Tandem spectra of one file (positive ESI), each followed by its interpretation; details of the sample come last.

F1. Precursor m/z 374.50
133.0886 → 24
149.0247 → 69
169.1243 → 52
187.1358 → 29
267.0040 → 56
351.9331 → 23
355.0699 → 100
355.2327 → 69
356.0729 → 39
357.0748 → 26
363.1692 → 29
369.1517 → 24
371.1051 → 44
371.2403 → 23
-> Likely siloxane background ion. A better scan would help confirm this. Estimated probability 0.93. Elutes at 509 s.

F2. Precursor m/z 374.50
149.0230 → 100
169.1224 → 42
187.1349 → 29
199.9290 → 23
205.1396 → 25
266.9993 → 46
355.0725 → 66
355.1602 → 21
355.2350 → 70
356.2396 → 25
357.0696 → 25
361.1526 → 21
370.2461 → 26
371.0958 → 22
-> Likely siloxane background ion. A better scan would help confirm this. Estimated probability 0.93. Elutes at 509 s.

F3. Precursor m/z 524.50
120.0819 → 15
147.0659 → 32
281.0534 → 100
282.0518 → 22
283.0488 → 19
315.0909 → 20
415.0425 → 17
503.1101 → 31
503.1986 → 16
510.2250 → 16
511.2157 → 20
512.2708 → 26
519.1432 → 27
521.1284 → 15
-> Likely siloxane background ion. A better scan would help confirm this. Estimated probability 0.93. Elutes at 510 s.

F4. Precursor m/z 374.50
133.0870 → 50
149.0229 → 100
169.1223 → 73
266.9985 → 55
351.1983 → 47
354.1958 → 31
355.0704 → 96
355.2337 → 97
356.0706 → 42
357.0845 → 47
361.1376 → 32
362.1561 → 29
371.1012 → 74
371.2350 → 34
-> Likely siloxane background ion. A better scan would help confirm this. Estimated probability 0.93. Elutes at 510 s.

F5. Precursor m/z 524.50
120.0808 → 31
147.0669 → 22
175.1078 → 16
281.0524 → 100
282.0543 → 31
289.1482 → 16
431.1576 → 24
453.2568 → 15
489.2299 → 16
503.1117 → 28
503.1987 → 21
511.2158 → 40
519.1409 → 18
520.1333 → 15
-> Likely siloxane background ion. A better scan would help confirm this. Estimated probability 0.93. Elutes at 510 s.

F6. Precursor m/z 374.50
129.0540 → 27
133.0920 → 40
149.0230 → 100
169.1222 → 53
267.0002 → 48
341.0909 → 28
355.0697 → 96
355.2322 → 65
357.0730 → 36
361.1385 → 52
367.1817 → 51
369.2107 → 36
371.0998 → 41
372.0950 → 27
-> Likely siloxane background ion. A better scan would help confirm this. Estimated probability 0.93. Elutes at 511 s.

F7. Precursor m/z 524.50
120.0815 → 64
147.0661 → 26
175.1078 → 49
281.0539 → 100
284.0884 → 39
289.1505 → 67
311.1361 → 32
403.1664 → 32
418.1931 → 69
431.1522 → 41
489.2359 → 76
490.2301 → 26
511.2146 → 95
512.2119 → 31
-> Likely siloxane background ion. A better scan would help confirm this. Estimated probability 0.93. Elutes at 511 s.

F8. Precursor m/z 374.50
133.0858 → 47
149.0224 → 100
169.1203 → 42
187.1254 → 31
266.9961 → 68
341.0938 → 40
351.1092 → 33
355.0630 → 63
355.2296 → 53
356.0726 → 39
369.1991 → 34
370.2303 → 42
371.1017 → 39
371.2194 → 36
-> Likely siloxane background ion. A better scan would help confirm this. Estimated probability 0.93. Elutes at 512 s.

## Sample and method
Species: Homo sapiens
Instrument: TripleTOF 5600+
Method: SWATH positive mode
Clinical group: NASH without carcinoma
Material: serum
Study: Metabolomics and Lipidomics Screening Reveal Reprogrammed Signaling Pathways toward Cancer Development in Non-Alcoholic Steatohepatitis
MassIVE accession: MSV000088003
